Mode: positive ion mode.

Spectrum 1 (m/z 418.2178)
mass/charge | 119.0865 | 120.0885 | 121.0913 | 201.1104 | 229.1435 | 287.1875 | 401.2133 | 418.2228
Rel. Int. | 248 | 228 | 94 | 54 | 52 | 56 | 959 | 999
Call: Fragments with one fitting formula: 119.0865 C9H11+. Candidate ion formulas, none certain: C18H32N3O8+ (score 0.44, explains 68%). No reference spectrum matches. Observed at 35 s.

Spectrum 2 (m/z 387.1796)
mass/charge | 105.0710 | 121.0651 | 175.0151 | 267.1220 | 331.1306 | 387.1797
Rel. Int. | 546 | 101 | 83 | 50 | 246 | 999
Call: Ion formula probably C22H27O6+. Observed at 37 s.

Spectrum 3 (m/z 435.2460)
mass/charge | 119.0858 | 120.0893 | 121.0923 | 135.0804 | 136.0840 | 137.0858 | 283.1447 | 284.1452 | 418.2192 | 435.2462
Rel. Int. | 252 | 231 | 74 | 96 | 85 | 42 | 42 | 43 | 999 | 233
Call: Mass differences fit NH3 to 418.2192. Fragments with one fitting formula: 119.0858 C9H11+. Candidate ion formulas, none certain: C21H36N2NaO6+ (score 0.37, explains 74%). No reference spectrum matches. Observed at 40 s.

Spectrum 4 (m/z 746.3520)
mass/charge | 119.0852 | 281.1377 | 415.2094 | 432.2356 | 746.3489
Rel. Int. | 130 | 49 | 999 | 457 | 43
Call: Fragments with one fitting formula: 119.0852 C9H11+. Candidate ion formulas, none certain: C42H52NO11+ (score 0.14, explains 100%). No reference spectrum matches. Observed at 41 s.

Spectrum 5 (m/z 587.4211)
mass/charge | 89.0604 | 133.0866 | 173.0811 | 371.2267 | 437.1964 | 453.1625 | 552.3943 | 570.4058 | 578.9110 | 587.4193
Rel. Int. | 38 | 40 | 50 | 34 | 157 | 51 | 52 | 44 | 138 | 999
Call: Fragments with one fitting formula: 133.0866 C6H13O3+, 89.0604 C4H9O2+. Possible markers: 133.0866 (polyethylene glycol unit), 89.0604 (polyethylene glycol unit). Formula: undetermined. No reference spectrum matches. Observed at 43 s.

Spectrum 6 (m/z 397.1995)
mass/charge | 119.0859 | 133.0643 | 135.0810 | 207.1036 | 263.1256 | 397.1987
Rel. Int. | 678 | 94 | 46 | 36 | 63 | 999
ann | C9H11+ | C9H9O+ | C9H11O+ | - | - | C24H29O5+ precursor
Call: The ion is C24H29O5+. (p = 0.94). Observed at 48 s.
Ranked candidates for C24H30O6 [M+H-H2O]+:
- 0.21 Dimethyldibenzylidene sorbitol, Cc1ccc(C2OC3COC(c4ccc(C)c(C)c4)OC3C(C(O)CO)O2)cc1C
- 0.04 Cc1ccc(C)c(C2OC3COC(c4cc(C)ccc4C)OC3C(C(O)CO)O2)c1
- 0.75 none of these

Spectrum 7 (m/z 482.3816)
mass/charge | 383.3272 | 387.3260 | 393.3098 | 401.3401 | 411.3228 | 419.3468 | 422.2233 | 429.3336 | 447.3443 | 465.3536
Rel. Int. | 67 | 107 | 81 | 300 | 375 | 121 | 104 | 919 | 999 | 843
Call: Mass differences fit NH3 to 465.3536, H2O + NH3 to 447.3443. Formula: undetermined. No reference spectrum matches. Observed at 49 s.

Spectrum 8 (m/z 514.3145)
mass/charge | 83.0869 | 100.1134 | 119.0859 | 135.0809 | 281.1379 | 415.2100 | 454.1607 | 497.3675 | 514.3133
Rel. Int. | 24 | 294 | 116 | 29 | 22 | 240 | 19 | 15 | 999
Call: Fragments with one fitting formula: 135.0809 C9H11O+, 119.0859 C9H11+. Formula: undetermined. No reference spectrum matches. Observed at 49 s.

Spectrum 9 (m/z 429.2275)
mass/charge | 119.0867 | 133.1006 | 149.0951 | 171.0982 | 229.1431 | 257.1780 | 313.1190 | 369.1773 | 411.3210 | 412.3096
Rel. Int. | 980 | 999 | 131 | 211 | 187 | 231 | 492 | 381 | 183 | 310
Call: Fragments with one fitting formula: 133.1006 C10H13+. Formula: undetermined. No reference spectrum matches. Observed at 50 s.

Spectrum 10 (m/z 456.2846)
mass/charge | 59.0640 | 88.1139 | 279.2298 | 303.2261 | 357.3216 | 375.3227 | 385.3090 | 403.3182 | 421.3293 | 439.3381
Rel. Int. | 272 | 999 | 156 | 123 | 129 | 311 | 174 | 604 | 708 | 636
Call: Formula: undetermined. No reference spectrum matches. Observed at 50 s.

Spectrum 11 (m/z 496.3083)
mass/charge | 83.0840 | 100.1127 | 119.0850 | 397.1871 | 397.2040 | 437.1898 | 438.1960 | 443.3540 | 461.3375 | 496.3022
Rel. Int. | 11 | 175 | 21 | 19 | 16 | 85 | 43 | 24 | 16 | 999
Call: Fragments with one fitting formula: 119.0850 C9H11+, 100.1127 C6H14N+. Formula: undetermined. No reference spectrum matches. Observed at 50 s.

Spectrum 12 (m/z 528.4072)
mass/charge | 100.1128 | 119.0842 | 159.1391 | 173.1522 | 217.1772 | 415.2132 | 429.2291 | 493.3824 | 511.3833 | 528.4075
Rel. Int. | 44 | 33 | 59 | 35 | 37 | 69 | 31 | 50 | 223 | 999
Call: Mass differences fit NH3 to 511.3833. Fragments with one fitting formula: 100.1128 C6H14N+. Formula: undetermined. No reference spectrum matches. Observed at 51 s.

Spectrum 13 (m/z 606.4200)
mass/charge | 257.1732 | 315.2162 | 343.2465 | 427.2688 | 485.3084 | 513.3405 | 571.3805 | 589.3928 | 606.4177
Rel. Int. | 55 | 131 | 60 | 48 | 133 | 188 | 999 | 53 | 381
ann | C14H25O4+ | C17H31O5+ | C19H35O5+ | - | - | C28H49O8+ | C31H55O9+ | C31H57O10+ | C31H60NO10+ precursor
Call: Ion C31H60NO10+, likely [M+NH4]+ of C31H56O10; structure open. (p = 0.74). Observed at 51 s.

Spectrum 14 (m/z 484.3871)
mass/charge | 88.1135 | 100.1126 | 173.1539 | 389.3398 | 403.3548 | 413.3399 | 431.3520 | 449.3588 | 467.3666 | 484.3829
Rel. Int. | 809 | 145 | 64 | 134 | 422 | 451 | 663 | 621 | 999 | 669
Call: Fragments with one fitting formula: 173.1539 C10H21O2+, 100.1126 C6H14N+. Formula: undetermined. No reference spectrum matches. Observed at 53 s.

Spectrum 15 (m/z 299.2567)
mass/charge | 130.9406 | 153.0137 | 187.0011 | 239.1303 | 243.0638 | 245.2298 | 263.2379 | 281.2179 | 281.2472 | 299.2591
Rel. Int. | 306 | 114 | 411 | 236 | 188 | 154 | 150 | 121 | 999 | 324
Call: Ion formula probably C18H35O3+. Another ion of the same compound would help confirm this. Observed at 55 s.

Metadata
Organism: Homo sapiens
Method: positive mode
Material: postmortem serum
Clinical group: Sudden Infant Death Syndrome
Project: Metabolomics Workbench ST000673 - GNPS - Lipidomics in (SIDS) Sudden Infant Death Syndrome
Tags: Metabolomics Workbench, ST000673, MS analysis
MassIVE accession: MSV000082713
